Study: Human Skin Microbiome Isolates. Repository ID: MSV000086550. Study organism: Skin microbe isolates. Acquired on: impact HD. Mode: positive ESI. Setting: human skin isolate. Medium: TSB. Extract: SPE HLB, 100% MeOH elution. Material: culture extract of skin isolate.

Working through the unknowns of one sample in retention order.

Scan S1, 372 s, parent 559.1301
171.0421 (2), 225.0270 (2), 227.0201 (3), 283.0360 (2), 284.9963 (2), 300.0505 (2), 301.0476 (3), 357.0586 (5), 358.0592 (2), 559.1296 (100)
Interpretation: Tentative composition C26H25ClN6NaO3S+.
Fragment ions: 559.1296 = precursor; 357.0586 = C22H13O3S+; 300.0505 = C13H12ClN3NaO2+
Ranked candidates for C26H25ClN6O3S [M+Na]+: N#CCCN(C1CCCC1)S(=O)(=O)c1ccc(Nc2ncc3c(n2)-c2ccc(Cl)cc2NC(=O)C3)cc1: 0.11; other: 0.89

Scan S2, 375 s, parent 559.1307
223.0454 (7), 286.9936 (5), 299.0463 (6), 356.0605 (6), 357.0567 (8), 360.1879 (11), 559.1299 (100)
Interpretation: Tentative composition C26H25ClN6NaO3S+. A better scan would help confirm this.
Fragment ions: 559.1299 = precursor; 223.0454 = C14H9NS+•
Ranked candidates for C26H25ClN6O3S [M+Na]+: N#CCCN(C1CCCC1)S(=O)(=O)c1ccc(Nc2ncc3c(n2)-c2ccc(Cl)cc2NC(=O)C3)cc1: 0.08; [C-]#[N+]CCN(C1CCCC1)S(=O)(=O)c1ccc(Nc2ncc3c(n2)-c2ccc(Cl)cc2NC(=O)C3)cc1: 0.03; other: 0.89

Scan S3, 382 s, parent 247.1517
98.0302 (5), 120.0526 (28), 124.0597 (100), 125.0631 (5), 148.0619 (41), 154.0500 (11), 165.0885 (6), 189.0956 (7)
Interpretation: No confident formula. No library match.
